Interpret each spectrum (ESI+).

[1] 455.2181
picco 455.2208: 9999 [precursor]; picco 218.0821: 3630 [C12H12NO3+]; picco 86.0972: 1982 [C5H12N+]; picco 437.2108: 1683
picco 70.0659: 1374 [C4H8N+]; picco 194.0814: 941 [C10H12NO3+]; picco 229.1559: 884 [C11H21N2O3+]; picco 72.0816: 856 [C4H10N+]
picco 257.1313: 711; picco 81.0340: 544 [C5H5O+]; picco 120.0813: 493 [C8H10N+]; picco 174.0919: 405 [C11H12NO+]
picco 383.1612: 396 [C21H23N2O5+ (loss of C4H8O)]; picco 110.0720: 392; picco 221.8987: 357; picco 359.1321: 317
picco 166.0872: 308 [C9H12NO2+]; picco 116.0707: 299 [C5H10NO2+]; picco 149.0612: 287 [C9H9O2+]; picco 140.0709: 269 [C7H10NO2+]
picco 96.1097: 259; picco 132.1026: 229 [C6H14NO2+]
What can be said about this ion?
Ion formula probably C25H31N2O6+. Confidence 0.62. RT = 589 s.
Ranked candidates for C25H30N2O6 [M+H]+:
beta-Funaltrexamine, COC(=O)C=CC(=O)NC1CCC2(O)C3Cc4ccc(O)c5c4C2(CCN3CC2CC2)C1O5 (0.10)
none of these (0.90)

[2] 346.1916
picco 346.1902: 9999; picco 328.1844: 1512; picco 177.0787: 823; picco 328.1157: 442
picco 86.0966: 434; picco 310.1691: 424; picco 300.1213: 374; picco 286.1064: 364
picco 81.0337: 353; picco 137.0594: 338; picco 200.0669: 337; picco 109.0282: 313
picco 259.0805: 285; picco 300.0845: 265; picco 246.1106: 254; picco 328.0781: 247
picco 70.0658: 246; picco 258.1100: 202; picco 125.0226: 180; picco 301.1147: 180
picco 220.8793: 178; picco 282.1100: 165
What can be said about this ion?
Candidate ion formulas, none certain: C19H25FN3O2+, score 0.09. By mass alone: 86.0966 C5H12N+, 81.0337 C5H5O+, 70.0658 C4H8N+. Commonly read as 86.0966 (leucine or isoleucine immonium), 70.0658 (proline immonium), though other structures fit. RT = 589 s

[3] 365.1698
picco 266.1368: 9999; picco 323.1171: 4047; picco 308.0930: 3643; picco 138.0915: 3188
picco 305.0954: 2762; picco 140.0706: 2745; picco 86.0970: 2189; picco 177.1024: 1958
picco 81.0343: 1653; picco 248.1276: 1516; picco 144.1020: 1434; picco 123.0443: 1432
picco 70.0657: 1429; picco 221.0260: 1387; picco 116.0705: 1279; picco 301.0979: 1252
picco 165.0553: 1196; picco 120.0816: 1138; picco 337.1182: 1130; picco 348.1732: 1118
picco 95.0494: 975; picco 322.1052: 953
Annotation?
By mass alone: 138.0915 C8H12NO+, 123.0443 C7H7O2+, 120.0816 C8H10N+, 95.0494 C6H7O+, 86.0970 C5H12N+, 81.0343 C5H5O+, 70.0657 C4H8N+. Commonly read as 86.0970 (leucine or isoleucine immonium), though other structures fit. RT = 591 s

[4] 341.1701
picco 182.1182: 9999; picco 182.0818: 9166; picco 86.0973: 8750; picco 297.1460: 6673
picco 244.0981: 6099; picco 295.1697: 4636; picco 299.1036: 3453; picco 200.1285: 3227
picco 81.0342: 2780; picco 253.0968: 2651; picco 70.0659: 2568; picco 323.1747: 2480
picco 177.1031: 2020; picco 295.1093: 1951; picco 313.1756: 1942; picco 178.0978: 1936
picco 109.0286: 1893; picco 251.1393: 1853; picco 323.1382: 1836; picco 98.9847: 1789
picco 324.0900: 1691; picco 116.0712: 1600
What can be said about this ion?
Candidate ion formulas, none certain: C16H25N2O6+, score 0.18. Neutral losses: CO to 313.1756. By mass alone: 116.0712 C5H10NO2+, 109.0286 C6H5O2+, 86.0973 C5H12N+, 81.0342 C5H5O+, 70.0659 C4H8N+. Commonly read as 86.0973 (leucine or isoleucine immonium), 70.0659 (proline immonium), though other structures fit. RT = 588 s

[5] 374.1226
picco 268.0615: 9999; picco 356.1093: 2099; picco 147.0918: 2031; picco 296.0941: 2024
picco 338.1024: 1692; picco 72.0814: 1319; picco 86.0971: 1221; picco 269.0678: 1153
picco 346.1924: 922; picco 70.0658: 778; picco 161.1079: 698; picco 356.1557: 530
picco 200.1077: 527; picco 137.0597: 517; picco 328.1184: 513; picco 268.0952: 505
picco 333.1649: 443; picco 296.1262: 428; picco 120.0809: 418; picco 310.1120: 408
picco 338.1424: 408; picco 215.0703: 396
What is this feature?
Candidate ion formulas, none certain: C14H21ClN5O5+, score 0.13. Neutral losses: 2 H2O to 338.1024. By mass alone: 161.1079 C10H13N2+, 86.0971 C5H12N+, 72.0814 C4H10N+, 70.0658 C4H8N+. RT = 589 s

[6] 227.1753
picco 86.0971: 9999 [C5H12N+]; picco 227.1760: 6308 [precursor]; picco 199.1809: 3125 [C11H23N2O+ (loss of CO)]; picco 182.1545: 2447 [C11H20NO+ (loss of CH3NO)]
picco 154.1594: 2328 [C10H20N+ (loss of C2H3NO2)]; picco 114.0919: 868 [C6H12NO+]
What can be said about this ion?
Tentatively Cyclo(L-leucyl-leucyl), CC(C)CC1NC(=O)C(CC(C)C)NC1=O or a related isomer (C12H22N2O2, [M+H]+). Class: Carboxylic acids and derivatives. Confidence 0.51. RT = 589 s.
Ranked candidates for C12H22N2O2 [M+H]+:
Cyclo(L-leucyl-leucyl), CC(C)CC1NC(=O)C(CC(C)C)NC1=O (0.51)
Cyclo-(Leu-Ile), CCC(C)C1N=C(O)C(CC(C)C)N=C1O (0.04)
none of these (0.45)

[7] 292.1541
picco 292.1557: 9999 [precursor]; picco 233.0818: 8715 [C13H13O4+ (loss of C3H9N)]; picco 147.0446: 3520 [C9H7O2+]; picco 119.0496: 3352 [C8H7O+]
picco 205.0504: 3047 [C11H9O4+ (loss of C5H13N)]; picco 196.1171: 3000; picco 246.1133: 2558 [C14H16NO3+ (loss of C2H6O)]; picco 214.0867: 2304 [C13H12NO2+ (loss of C3H10O2)]
picco 218.1183: 2231 [C13H16NO2+ (loss of C3H6O2)]; picco 274.1085: 2023; picco 184.0739: 1692 [C9H12O4+•]; picco 256.0975: 1676
picco 274.1442: 1588 [C16H20NO3+ (loss of H2O)]; picco 195.1131: 1572; picco 186.0552: 1515; picco 169.1340: 1391
picco 152.0714: 1374 [C8H10NO2+]; picco 165.0554: 1371 [C9H9O3+]; picco 163.0758: 1367 [C10H11O2+]; picco 141.0662: 1350
picco 197.1292: 1285; picco 109.0892: 1027
Which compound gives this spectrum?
C16H22NO4+; most likely C16H22NO4 as [M]+. No structure assigned. Confidence 0.79. RT = 592 s

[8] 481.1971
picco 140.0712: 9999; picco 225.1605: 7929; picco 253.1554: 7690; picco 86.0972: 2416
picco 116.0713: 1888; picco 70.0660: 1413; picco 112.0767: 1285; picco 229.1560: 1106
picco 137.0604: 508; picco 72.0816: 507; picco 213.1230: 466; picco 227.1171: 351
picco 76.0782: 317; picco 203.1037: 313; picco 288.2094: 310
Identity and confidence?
Candidate ion formulas, none certain: C26H29N2O7+, score 0.80. If right, neutral C26H28N2O7, [M+H]+. If C26H29N2O7+: fragment formulas: 253.1554 C13H21N2O3+, 229.1560 C11H21N2O3+, 225.1605 C12H21N2O2+, 140.0712 C7H10NO2+, 137.0604 C8H9O2+, 116.0713 C5H10NO2+, 112.0767 C6H10NO+, 86.0972 C5H12N+, 72.0816 C4H10N+, 70.0660 C4H8N+. RT = 590 s

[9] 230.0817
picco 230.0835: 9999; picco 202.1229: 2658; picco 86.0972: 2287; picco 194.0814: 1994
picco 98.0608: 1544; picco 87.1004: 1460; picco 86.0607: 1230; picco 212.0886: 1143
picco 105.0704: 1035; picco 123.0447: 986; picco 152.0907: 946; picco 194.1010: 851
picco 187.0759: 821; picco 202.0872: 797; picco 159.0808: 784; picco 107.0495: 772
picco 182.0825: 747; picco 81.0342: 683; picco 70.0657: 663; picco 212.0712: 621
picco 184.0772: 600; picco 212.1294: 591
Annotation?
Neutral losses: H2O to 212.0712, CO to 202.0872, HNCO to 187.0759, CH2O2 to 184.0772. By mass alone: 159.0808 C11H11O+, 123.0447 C7H7O2+, 107.0495 C7H7O+, 105.0704 C8H9+, 98.0608 C5H8NO+, 86.0972 C5H12N+, 81.0342 C5H5O+. Commonly read as 86.0972 (leucine or isoleucine immonium), though other structures fit. RT = 591 s

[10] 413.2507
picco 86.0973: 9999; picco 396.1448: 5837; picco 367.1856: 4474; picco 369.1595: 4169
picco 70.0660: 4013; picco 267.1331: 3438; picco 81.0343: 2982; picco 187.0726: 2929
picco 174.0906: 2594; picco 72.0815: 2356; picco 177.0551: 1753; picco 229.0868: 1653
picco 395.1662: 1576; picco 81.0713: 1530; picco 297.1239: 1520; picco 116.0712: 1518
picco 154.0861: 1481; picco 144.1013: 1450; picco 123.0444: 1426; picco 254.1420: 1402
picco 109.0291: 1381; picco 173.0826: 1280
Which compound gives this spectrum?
By mass alone: 173.0826 C9H9N4+, 123.0444 C7H7O2+, 116.0712 C5H10NO2+, 109.0291 C6H5O2+, 86.0973 C5H12N+, 81.0343 C5H5O+, 72.0815 C4H10N+, 70.0660 C4H8N+. Commonly read as 86.0973 (leucine or isoleucine immonium), 70.0660 (proline immonium), though other structures fit. RT = 592 s

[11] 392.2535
picco 86.0972: 9999 [C5H12N+]; picco 199.1809: 3349 [C11H23N2O+]; picco 120.0816: 2932 [C8H10N+]; picco 295.1646: 2192
picco 279.1323: 1509; picco 233.1656: 1161 [C14H21N2O+]; picco 70.0657: 992 [C4H8N+]; picco 81.0341: 834 [C5H5O+]
picco 329.1383: 759; picco 166.0869: 746 [C9H12NO2+]; picco 314.2126: 563 [C20H28NO2+ (loss of CH6N2O2)]; picco 374.1618: 520
picco 328.1187: 519; picco 279.1666: 509; picco 121.0295: 457 [C7H5O2+]; picco 138.0531: 456
picco 116.0709: 393; picco 249.1571: 390; picco 182.0809: 383; picco 364.1270: 374
picco 362.2085: 365; picco 297.0820: 337
What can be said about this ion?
Tentatively Leu-Leu-Phe, CC(C)CC(N)C(=O)NC(CC(C)C)C(=O)NC(Cc1ccccc1)C(=O)O or a related isomer (C21H33N3O4, [M+H]+). Confidence 0.52. RT = 588 s.
Ranked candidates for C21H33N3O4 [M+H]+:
Leu-Leu-Phe, CC(C)CC(N)C(=O)NC(CC(C)C)C(=O)NC(Cc1ccccc1)C(=O)O (0.10)
Ile-Leu-Phe, CCC(C)C(N)C(=O)NC(CC(C)C)C(=O)NC(Cc1ccccc1)C(=O)O (0.05)
Leu-Ile-Phe, CCC(C)C(NC(=O)C(N)CC(C)C)C(=O)NC(Cc1ccccc1)C(=O)O (0.05)
Ile-Ile-Phe, CCC(C)C(N)C(=O)NC(C(=O)NC(Cc1ccccc1)C(=O)O)C(C)CC (0.04)
none of these (0.76)

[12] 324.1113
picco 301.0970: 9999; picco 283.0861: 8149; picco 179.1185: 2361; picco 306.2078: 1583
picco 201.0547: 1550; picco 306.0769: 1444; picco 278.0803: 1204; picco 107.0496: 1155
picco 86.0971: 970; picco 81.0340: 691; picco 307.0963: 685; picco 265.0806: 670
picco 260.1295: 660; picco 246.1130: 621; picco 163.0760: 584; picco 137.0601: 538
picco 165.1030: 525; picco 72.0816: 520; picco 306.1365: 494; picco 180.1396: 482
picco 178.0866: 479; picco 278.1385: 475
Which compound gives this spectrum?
Reads as metal adduct ion. Confidence 0.56. RT = 592 s

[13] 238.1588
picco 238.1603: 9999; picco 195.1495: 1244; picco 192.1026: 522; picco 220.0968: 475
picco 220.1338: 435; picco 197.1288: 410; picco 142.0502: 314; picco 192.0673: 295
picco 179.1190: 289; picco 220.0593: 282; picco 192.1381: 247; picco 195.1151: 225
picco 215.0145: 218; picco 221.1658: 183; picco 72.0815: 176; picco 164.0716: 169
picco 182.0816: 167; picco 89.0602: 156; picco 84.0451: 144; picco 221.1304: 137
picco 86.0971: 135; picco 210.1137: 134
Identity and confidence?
By mass alone: 89.0602 C4H9O2+, 86.0971 C5H12N+, 72.0815 C4H10N+. RT = 587 s

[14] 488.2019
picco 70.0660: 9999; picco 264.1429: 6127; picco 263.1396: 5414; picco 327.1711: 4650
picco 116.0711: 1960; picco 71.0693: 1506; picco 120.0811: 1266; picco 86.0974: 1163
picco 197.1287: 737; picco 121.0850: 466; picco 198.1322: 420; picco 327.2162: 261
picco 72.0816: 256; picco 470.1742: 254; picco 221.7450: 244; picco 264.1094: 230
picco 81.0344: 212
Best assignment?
By mass alone: 120.0811 C8H10N+, 116.0711 C5H10NO2+, 86.0974 C5H12N+, 70.0660 C4H8N+. Commonly read as 70.0660 (proline immonium), though other structures fit. RT = 587 s

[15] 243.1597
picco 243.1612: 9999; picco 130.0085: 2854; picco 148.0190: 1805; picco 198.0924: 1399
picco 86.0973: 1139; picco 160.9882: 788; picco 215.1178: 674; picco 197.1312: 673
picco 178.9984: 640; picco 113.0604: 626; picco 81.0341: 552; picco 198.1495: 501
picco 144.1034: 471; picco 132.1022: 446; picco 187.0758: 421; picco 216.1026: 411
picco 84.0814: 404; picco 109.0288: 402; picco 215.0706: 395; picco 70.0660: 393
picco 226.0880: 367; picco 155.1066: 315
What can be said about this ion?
By mass alone: 113.0604 C6H9O2+, 86.0973 C5H12N+, 84.0814 C5H10N+, 81.0341 C5H5O+, 70.0660 C4H8N+. Commonly read as 86.0973 (leucine or isoleucine immonium), though other structures fit. RT = 588 s

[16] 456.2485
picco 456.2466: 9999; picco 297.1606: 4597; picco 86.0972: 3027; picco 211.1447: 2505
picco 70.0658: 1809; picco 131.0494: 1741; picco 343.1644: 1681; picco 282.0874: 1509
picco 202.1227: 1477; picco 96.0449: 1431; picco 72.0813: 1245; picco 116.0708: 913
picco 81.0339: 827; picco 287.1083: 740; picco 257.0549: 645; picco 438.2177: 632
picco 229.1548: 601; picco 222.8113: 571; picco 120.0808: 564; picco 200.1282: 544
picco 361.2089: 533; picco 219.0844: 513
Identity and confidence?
By mass alone: 120.0808 C8H10N+, 116.0708 C5H10NO2+, 96.0449 C5H6NO+, 86.0972 C5H12N+, 81.0339 C5H5O+, 72.0813 C4H10N+, 70.0658 C4H8N+. Commonly read as 86.0972 (leucine or isoleucine immonium), 70.0658 (proline immonium), though other structures fit. RT = 591 s

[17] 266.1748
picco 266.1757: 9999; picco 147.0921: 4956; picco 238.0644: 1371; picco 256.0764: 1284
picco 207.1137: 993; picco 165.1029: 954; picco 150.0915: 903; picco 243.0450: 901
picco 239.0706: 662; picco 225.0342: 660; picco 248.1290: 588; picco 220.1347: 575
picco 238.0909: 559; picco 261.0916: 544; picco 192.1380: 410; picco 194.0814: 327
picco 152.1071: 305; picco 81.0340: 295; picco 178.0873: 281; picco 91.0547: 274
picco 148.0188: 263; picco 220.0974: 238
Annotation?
Neutral losses: C2H6O to 220.1347. By mass alone: 150.0915 C9H12NO+, 91.0547 C7H7+, 81.0340 C5H5O+. RT = 592 s

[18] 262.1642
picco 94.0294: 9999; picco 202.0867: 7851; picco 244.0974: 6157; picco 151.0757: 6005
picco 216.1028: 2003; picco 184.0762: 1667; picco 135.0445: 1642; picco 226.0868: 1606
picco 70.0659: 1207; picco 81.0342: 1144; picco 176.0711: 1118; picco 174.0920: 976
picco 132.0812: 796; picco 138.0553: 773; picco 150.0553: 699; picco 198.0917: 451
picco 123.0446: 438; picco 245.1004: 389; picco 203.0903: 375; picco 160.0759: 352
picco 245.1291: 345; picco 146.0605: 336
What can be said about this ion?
By mass alone: 132.0812 C9H10N+, 70.0659 C4H8N+. RT = 590 s

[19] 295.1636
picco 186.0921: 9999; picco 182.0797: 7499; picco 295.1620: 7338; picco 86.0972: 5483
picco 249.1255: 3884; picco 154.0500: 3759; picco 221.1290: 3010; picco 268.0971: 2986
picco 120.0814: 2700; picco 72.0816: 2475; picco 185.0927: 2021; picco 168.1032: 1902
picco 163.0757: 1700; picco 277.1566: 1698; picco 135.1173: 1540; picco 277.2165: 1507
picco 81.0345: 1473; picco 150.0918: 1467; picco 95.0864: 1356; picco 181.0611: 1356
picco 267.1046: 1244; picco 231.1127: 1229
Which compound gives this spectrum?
By mass alone: 168.1032 C9H14NO2+, 135.1173 C10H15+, 95.0864 C7H11+, 86.0972 C5H12N+, 72.0816 C4H10N+. Commonly read as 86.0972 (leucine or isoleucine immonium), though other structures fit. RT = 590 s

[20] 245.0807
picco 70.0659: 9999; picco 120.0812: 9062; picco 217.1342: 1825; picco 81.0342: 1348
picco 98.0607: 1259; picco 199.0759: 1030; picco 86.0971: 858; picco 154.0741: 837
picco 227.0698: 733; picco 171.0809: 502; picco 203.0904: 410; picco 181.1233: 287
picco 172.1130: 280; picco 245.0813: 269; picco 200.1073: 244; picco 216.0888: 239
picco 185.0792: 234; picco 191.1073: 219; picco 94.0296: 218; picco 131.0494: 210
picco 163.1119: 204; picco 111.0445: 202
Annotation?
Neutral losses: CH2O2 to 199.0759. By mass alone: 98.0607 C5H8NO+, 86.0971 C5H12N+, 81.0342 C5H5O+, 70.0659 C4H8N+. Commonly read as 70.0659 (proline immonium), though other structures fit. RT = 590 s

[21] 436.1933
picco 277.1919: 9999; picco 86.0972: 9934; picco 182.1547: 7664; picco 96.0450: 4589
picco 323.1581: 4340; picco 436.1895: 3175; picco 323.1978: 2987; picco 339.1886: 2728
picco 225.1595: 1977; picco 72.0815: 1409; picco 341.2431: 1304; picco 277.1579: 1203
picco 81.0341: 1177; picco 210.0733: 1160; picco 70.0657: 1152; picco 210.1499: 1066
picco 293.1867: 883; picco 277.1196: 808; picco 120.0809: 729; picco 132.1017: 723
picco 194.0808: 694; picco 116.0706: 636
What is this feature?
By mass alone: 120.0809 C8H10N+, 116.0706 C5H10NO2+, 96.0450 C5H6NO+, 86.0972 C5H12N+, 81.0341 C5H5O+, 72.0815 C4H10N+, 70.0657 C4H8N+. Commonly read as 86.0972 (leucine or isoleucine immonium), though other structures fit. RT = 588 s

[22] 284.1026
picco 213.0665: 9999 [C12H9N2O2+ (loss of C3H5NO)]; picco 185.0716: 1991 [C11H9N2O+ (loss of C4H5NO2)]; picco 238.0983: 1394 [C14H12N3O+ (loss of CH2O2)]; picco 137.0602: 972 [C8H9O2+]
picco 121.0288: 722 [C7H5O2+]; picco 144.1023: 673; picco 195.0563: 641 [C12H7N2O+ (loss of C3H7NO2)]; picco 84.0453: 592 [C4H6NO+]
picco 130.0869: 556; picco 88.0764: 462; picco 214.0685: 420; picco 70.0655: 372
picco 238.1437: 370; picco 200.1068: 354; picco 256.0970: 324; picco 266.0814: 322
picco 86.0968: 299; picco 253.0853: 286; picco 120.0805: 256; picco 192.0474: 256
picco 72.0812: 229; picco 194.0805: 208
Identity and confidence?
Tentatively 2-(9H-pyrido[3,4-b]indole-3-carbonylamino)propanoic acid, CC(NC(=O)c1cc2c(cn1)[nH]c1ccccc12)C(=O)O or a related isomer (C15H13N3O3, [M+H]+). Confidence 0.52. RT = 589 s.
Ranked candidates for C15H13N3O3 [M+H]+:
2-(9H-pyrido[3,4-b]indole-3-carbonylamino)propanoic acid, CC(NC(=O)c1cc2c(cn1)[nH]c1ccccc12)C(=O)O (0.37)
none of these (0.63)

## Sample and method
Source given for the study: cereal vinegar sediment (food)
Acquired on: Q Exactive HF-X
Extract: 80% methanol
Method: positive mode, HSS T3, Q Exactive HF-X
Material: cereal vinegar sediment
Project: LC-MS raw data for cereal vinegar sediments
Tags: cereal vinegar sediment, LC-MS
Repository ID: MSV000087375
